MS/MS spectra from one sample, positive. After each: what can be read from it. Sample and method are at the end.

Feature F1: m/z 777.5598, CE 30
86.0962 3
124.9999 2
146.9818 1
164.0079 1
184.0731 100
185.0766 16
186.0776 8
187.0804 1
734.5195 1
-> The ion is C45H79NO7P+. Likely class: Glycerophospholipids. What was isolated is the M+1 isotope of that ion. Estimated probability 0.91. The spectrum may be mixed. Elutes at 15.9 min.

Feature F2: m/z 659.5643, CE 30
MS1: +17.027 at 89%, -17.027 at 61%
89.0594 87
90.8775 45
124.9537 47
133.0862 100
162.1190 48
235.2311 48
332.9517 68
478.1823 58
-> Best ion formula, uncertain: C38H76NO7+. What was isolated is the M+1 isotope of that ion. Elutes at 15.9 min.

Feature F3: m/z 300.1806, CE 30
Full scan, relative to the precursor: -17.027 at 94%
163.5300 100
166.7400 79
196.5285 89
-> Best ion formula, uncertain: C15H26NO5+. This ion alone may not settle the call. Much of the strong signal is not assigned to this ion. Elutes at 15.9 min.

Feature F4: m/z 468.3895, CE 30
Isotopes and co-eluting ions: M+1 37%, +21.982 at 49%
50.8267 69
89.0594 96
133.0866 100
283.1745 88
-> C24H54NO7+; most likely C24H50O7 as [M+NH4]+. No structure assigned. Estimated probability 0.77. Elutes at 15.9 min.
Chance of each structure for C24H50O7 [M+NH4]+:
- Hexaethylene glycol monododecyl ether, CCCCCCCCCCCCOCCOCCOCCOCCOCCOCCO 0.14
- CCCCCCCCCCC(C)OCCOCCOCCOCCOCCOCCO (in silico) 0.10
- CC(C)CC(C)CC(CC(C)C)OCCOCCOCCOCCOCCOCCO 0.05
- other 0.71
Fragment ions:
- m/z 283.1745 C12H27O7+

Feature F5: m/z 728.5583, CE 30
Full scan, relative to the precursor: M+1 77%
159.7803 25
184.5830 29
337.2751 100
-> Best ion formula, uncertain: C41H79NO7P+. Likely class: Glycerophospholipids. This scan alone may not settle the call. Estimated probability 0.81. Elutes at 15.9 min.
Fragment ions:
- m/z 337.2751 C24H35N+•

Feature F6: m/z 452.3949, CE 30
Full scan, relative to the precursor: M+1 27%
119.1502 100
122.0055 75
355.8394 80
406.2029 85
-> Best ion formula, uncertain: C24H54NO6+. This scan alone may not settle the call. Much of the strong signal is not assigned to this ion. Elutes at 16.0 min.

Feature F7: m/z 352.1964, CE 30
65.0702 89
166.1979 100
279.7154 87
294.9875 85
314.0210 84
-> Best ion formula, uncertain: C15H30NO8+. This ion alone may not settle the call. Much of the strong signal is not assigned to this ion. The spectrum may be mixed. Elutes at 16.0 min.

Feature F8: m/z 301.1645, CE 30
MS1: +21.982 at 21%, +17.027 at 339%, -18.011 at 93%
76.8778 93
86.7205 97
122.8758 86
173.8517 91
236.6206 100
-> Best ion formula, uncertain: C15H25O6+. This ion alone may not settle the call. Much of the strong signal is not assigned to this ion. Elutes at 16.0 min.

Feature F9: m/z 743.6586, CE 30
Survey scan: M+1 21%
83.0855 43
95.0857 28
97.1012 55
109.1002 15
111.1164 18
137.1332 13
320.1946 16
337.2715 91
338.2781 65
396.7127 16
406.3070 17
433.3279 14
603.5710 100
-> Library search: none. No formula scored well. Fragments with one fitting formula: 111.1164 C8H15+, 97.1012 C7H13+, 95.0857 C7H11+, 83.0855 C6H11+. Elutes at 16.0 min.

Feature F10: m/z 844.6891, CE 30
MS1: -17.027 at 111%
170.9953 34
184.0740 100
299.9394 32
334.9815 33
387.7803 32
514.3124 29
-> Best ion formula, uncertain: C47H95N3O7P+. This ion alone may not settle the call. Elutes at 16.0 min.

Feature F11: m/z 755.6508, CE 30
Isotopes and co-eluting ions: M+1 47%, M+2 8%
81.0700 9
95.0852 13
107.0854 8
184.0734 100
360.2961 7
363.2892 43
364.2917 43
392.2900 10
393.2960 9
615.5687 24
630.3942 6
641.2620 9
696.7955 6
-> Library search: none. No formula scored well. Fragments with one fitting formula: 107.0854 C8H11+, 95.0852 C7H11+, 81.0700 C6H9+. Elutes at 16.0 min.

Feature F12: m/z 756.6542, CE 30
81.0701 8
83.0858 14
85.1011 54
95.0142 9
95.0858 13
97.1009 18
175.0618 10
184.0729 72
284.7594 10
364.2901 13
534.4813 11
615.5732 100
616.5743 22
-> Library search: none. No formula scored well. Fragments with one fitting formula: 97.1009 C7H13+, 95.0858 C7H11+, 85.1011 C6H13+, 83.0858 C6H11+, 81.0701 C6H9+. The spectrum may be mixed. Elutes at 16.0 min.

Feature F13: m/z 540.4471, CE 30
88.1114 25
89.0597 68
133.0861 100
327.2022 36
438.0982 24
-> Best ion formula, uncertain: C28H62NO8+. Estimated probability 0.72. Elutes at 16.0 min.

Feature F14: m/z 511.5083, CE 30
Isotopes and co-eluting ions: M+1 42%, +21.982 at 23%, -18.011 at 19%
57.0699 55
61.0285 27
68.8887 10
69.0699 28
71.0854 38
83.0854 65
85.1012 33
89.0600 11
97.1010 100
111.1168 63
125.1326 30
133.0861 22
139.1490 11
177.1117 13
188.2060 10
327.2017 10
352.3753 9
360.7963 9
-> C33H67O3+; most likely C33H66O3 as [M+H]+. No structure assigned. Estimated probability 0.77. Elutes at 16.0 min.
Fragment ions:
- m/z 57.0699 C4H9+
- m/z 61.0285 C2H5O2+
- m/z 69.0699 C5H9+
- m/z 71.0854 C5H11+
- m/z 83.0854 C6H11+
- m/z 85.1012 C6H13+
- m/z 97.1010 C7H13+
- m/z 111.1168 C8H15+
- m/z 125.1326 C9H17+

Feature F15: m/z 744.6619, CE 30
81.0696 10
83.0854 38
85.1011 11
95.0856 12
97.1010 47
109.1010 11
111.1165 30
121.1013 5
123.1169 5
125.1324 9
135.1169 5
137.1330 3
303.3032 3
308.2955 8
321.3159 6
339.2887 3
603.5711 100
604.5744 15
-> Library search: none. No formula scored well. Fragments with one fitting formula: 125.1324 C9H17+, 123.1169 C9H15+, 121.1013 C9H13+, 111.1165 C8H15+, 109.1010 C8H13+, 97.1010 C7H13+, 95.0856 C7H11+, 85.1011 C6H13+, 83.0854 C6H11+, 81.0696 C6H9+. The spectrum may be mixed. Elutes at 16.1 min.

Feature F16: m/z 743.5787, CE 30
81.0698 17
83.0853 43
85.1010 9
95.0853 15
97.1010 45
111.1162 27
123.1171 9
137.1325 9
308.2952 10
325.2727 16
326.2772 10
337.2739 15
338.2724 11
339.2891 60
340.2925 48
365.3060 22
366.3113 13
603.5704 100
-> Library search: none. No formula scored well. Fragments with one fitting formula: 137.1325 C10H17+, 123.1171 C9H15+, 111.1162 C8H15+, 97.1010 C7H13+, 95.0853 C7H11+, 85.1010 C6H13+, 83.0853 C6H11+, 81.0698 C6H9+. The spectrum may be mixed. Elutes at 16.1 min.

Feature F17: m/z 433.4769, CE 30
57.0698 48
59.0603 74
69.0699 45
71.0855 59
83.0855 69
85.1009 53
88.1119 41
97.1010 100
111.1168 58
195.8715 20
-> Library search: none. No formula scored well. Fragments with one fitting formula: 111.1168 C8H15+, 97.1010 C7H13+, 88.1119 C5H14N+, 85.1009 C6H13+, 83.0855 C6H11+, 71.0855 C5H11+, 69.0699 C5H9+, 59.0603 C2H7N2+, 57.0698 C4H9+. The spectrum may be mixed. Elutes at 16.1 min.

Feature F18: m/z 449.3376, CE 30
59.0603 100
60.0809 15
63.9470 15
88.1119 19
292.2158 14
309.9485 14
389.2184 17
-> Best ion formula, uncertain: C26H45N2O4+. This scan alone may not settle the call. Estimated probability 0.89. The spectrum may be mixed. Elutes at 16.1 min.
Fragment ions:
- m/z 59.0603 C2H7N2+
- m/z 60.0809 C3H10N+
- m/z 88.1119 C5H14N+

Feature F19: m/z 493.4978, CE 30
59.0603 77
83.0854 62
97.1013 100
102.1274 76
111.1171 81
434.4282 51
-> Best ion formula, uncertain: C33H65O2+. This ion alone may not settle the call. Estimated probability 0.74. The spectrum may be mixed. Elutes at 16.1 min.
Fragment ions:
- m/z 83.0854 C6H11+
- m/z 97.1013 C7H13+
- m/z 111.1171 C8H15+

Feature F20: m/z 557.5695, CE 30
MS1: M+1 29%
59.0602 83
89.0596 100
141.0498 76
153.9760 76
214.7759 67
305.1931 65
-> Best ion formula, uncertain: C35H74NO3+. What was isolated is the M+1 isotope of that ion. Elutes at 16.1 min.

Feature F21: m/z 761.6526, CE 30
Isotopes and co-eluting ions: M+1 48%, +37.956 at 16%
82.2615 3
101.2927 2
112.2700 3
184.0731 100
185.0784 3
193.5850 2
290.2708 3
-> Likely the lipid SM 38:0;O2 (C43H89N2O6P, [M+H]+). Estimated probability 0.87. Elutes at 16.1 min.
Fragment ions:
- m/z 184.0731 C5H15NO4P+

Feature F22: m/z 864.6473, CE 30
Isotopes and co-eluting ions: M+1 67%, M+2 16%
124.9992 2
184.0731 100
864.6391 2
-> C50H91NO8P+; most likely C50H90NO8P as [M+H]+. No structure assigned. Likely class: Glycerophospholipids. Estimated probability 0.90. Elutes at 16.1 min.
Fragment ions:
- m/z 184.0731 C5H15NO4P+
- m/z 864.6391 C50H91NO8P+ (precursor)

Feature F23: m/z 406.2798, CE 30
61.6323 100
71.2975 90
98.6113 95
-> Best ion formula, uncertain: C20H40NO7+. This scan alone may not settle the call. Much of the strong signal is not assigned to this ion. The spectrum may be mixed. Elutes at 16.1 min.

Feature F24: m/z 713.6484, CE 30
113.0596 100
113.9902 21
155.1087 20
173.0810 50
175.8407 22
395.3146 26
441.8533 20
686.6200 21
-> Best ion formula, uncertain: C43H86NO6+. Elutes at 16.1 min.

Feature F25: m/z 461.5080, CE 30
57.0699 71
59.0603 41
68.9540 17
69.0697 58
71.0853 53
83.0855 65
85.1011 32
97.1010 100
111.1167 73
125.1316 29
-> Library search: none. Tentative formulas, best first: C33H65+ 0.91. Under C33H65+: fragments: 125.1316 C9H17+, 111.1167 C8H15+, 97.1010 C7H13+, 85.1011 C6H13+, 83.0855 C6H11+, 71.0853 C5H11+, 69.0697 C5H9+, 57.0699 C4H9+. The spectrum may be mixed. Elutes at 16.1 min.

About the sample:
Instrument: Thermo Orbitrap ID-X Tribrid
Run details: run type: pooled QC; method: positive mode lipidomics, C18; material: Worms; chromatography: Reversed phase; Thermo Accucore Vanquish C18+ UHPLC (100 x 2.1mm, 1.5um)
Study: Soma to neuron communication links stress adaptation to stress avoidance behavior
